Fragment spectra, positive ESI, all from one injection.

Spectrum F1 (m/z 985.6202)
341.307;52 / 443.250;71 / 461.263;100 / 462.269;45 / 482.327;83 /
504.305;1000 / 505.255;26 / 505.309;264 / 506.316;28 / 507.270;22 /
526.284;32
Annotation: Tentative composition C46H96N2NaO14P2+. Confidence 0.70. Retention 431 s.

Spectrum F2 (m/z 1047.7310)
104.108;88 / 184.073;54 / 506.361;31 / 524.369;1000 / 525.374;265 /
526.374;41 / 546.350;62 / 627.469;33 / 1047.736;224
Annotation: Composition C52H109N2O14P2+; not identified further. Some main peaks are unassigned, so the spectrum may be mixed. Retention 436 s.

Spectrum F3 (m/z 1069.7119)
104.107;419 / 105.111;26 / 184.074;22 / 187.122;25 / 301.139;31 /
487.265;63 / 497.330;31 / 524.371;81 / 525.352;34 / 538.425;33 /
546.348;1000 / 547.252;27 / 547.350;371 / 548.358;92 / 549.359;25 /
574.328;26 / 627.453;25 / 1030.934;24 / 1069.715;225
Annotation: Composition C52H108N2NaO14P2+; not identified further. Some main peaks are unassigned, so the spectrum may be mixed. Retention 436 s.

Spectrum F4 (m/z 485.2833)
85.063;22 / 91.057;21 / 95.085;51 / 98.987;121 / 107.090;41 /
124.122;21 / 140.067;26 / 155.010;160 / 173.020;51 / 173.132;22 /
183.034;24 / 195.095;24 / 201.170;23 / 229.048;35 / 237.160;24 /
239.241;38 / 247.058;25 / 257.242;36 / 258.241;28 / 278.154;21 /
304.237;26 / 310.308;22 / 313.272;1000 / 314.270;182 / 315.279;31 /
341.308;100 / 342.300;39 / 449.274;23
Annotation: Low-mass fragments fit 95.085 C7H11+. Formula: undetermined. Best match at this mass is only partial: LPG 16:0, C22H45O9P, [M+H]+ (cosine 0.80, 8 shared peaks). Retention 440 s.

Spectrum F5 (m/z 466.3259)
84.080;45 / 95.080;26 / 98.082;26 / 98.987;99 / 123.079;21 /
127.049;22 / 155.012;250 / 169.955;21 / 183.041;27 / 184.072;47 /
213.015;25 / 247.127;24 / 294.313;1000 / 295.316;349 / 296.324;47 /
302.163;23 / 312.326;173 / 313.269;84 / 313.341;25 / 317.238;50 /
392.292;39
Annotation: Tentative composition C23H49NO6P+. This ion alone may not settle the call. Retention 443 s.

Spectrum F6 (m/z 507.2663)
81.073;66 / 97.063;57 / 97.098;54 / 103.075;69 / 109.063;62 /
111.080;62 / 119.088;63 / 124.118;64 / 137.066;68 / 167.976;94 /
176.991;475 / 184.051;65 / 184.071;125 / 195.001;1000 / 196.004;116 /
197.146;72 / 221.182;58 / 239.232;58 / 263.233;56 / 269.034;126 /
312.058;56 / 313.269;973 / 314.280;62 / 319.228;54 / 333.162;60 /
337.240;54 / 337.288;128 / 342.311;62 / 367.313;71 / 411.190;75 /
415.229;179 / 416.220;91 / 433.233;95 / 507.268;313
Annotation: Composition C22H45NaO9P+; not identified further. This ion alone may not settle the call. Retention 443 s.

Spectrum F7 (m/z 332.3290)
91.055;1000 <C7H7+> / 93.071;67 / 100.113;68 <C6H14N+> / 131.079;63 / 164.932;60 /
171.102;53 / 240.266;752 / 241.285;57 / 262.159;55 / 332.329;95 <precursor>
Annotation: Tentatively Benzyl-dimethyl-tetradecylammonium, CCCCCCCCCCCCCC[N+](C)(C)Cc1ccccc1 or a related isomer (C23H42N, [M]+). Likely class: Benzene and substituted derivatives. Confidence 0.62. Retention 444 s.
Structure candidates for C23H42N [M]+, most likely first: Benzyl-dimethyl-tetradecylammonium, CCCCCCCCCCCCCC[N+](C)(C)Cc1ccccc1 (62%); benzyl-ethyl-methyl-tridecylazanium, CCCCCCCCCCCCC[N+](C)(CC)Cc1ccccc1 (4%); other (34%)

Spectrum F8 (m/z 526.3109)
86.097;62 <C5H12N+> / 95.090;23 / 97.102;43 <C7H13+> / 98.985;54 <H4O4P+> / 104.107;143 <C5H14NO+> /
109.103;36 / 125.002;21 / 135.118;39 / 149.009;49 <C4H5O6+> / 149.132;28 /
155.010;57 <C3H8O5P+> / 167.026;23 / 168.008;28 / 173.021;55 <C3H10O6P+> / 175.026;22 /
184.073;1000 <C5H15NO4P+> / 185.074;42 / 193.121;20 / 223.100;20 / 258.113;44 <C15H16NO3+> /
260.053;36 / 267.262;26 / 285.281;31 / 339.288;29 / 341.300;572 /
342.305;130 / 354.297;61 / 367.313;22 / 372.251;24
Annotation: Tentatively the lipid LPS 18:0 (C24H48NO9P, [M+H]+). Confidence 0.56. Retention 447 s.

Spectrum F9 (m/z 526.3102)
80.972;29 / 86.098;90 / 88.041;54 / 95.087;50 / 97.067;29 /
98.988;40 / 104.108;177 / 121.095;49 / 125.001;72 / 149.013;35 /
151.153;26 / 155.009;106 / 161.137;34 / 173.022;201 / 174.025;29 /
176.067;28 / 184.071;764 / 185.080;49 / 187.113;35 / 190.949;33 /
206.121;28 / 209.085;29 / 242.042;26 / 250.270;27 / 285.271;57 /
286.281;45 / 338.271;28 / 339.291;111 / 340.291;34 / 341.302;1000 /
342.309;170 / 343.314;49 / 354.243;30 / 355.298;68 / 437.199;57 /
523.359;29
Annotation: Tentative composition C24H49NO9P+. This ion alone may not settle the call. Retention 449 s.

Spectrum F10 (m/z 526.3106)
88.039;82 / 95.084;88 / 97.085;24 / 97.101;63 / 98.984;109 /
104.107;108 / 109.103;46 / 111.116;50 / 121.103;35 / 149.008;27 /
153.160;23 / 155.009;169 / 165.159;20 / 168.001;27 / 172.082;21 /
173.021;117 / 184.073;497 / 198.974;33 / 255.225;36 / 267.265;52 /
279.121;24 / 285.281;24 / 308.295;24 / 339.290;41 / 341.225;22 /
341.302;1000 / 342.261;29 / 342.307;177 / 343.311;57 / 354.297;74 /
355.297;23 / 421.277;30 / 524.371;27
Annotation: Tentative composition C24H49NO9P+. This ion alone may not settle the call. Retention 451 s.

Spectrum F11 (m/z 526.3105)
88.042;39 / 97.101;28 / 98.986;92 / 104.107;86 <C5H14NO+> / 111.119;29 /
137.136;20 / 155.009;121 / 165.157;22 / 173.024;82 / 184.072;213 <C5H15NO4P+> /
242.049;24 / 267.268;70 <C18H35O+> / 285.277;52 <C18H37O2+> / 308.289;20 / 339.286;27 /
341.233;25 / 341.303;1000 <C21H41O3+ (loss of C3H8NO6P)> / 342.308;151 / 343.311;24 / 354.298;117 /
355.306;21 / 524.372;28
Annotation: Tentatively the lipid LPS 18:0 (C24H48NO9P, [M+H]+). Confidence 0.55. Retention 452 s.

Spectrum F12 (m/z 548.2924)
97.065;102 <C6H9O+> / 104.109;69 / 107.083;58 / 111.029;77 <C2H7O5+> / 111.078;79 <C5H12NaO+> /
120.966;280 / 123.046;80 / 128.033;59 <C5H6NO3+> / 135.969;47 / 157.089;73 /
176.992;88 <C3H7NaO5P+> / 184.077;90 / 185.082;65 / 189.985;67 / 195.002;461 <C3H9NaO6P+> /
207.996;434 / 247.931;53 / 269.128;66 <C12H23NaO3P+> / 309.128;57 / 316.803;54 /
341.304;1000 <C21H41O3+> / 342.306;353 / 343.307;73 / 381.302;81 <C23H41O4+ (loss of CH7NNaO5P)> / 404.188;52 /
429.361;47 / 443.248;85 / 460.243;48 / 461.265;467 / 462.258;100 <C20H42NNaO7P+ (loss of C4H6O2)> /
463.262;66 / 487.278;56 <C23H45NaO7P+ (loss of CH3NO2)> / 548.293;67 <precursor>
Annotation: Tentatively the lipid LPS 18:0 (C24H48NO9P, [M+Na]+). Confidence 0.57. Retention 455 s.

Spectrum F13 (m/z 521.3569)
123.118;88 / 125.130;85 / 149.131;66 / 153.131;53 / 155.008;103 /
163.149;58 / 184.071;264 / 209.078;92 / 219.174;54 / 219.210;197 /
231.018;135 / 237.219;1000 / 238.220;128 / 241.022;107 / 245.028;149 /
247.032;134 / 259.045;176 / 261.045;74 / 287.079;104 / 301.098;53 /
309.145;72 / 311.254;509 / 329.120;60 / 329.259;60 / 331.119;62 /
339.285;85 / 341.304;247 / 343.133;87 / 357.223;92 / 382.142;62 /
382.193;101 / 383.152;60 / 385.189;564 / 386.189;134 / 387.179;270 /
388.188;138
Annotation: Tentative composition C32H50NaO4+. Retention 458 s.

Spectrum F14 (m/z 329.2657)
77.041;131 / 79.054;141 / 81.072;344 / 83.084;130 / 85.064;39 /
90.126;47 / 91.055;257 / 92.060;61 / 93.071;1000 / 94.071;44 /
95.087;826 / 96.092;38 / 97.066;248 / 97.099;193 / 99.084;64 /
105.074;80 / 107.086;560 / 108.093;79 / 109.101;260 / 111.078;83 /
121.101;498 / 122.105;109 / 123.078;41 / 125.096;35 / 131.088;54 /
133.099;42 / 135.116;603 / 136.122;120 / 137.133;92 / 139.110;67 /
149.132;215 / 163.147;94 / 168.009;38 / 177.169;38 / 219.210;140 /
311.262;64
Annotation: Composition C19H37O4+; not identified further. Retention 460 s.

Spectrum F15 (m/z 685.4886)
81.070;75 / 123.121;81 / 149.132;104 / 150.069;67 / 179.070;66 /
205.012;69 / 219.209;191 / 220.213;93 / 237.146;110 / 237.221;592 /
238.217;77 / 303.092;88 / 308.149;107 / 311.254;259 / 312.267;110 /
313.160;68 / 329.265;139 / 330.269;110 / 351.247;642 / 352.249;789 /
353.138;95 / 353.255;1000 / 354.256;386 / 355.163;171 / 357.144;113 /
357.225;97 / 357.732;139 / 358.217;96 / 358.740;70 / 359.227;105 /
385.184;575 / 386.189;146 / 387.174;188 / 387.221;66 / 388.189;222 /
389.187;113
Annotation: Low-mass fragments fit 149.132 C11H17+, 81.070 C6H9+. Formula: undetermined. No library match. Retention 461 s.

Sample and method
Species: Mus musculus
Acquired on: maXis 4G
Preparation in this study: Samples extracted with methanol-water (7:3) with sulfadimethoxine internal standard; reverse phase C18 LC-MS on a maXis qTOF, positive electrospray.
Treatment: vehicle
Extract: methanol-water (7:3)
Material: ileum
Study: Bile acids gavage experiment
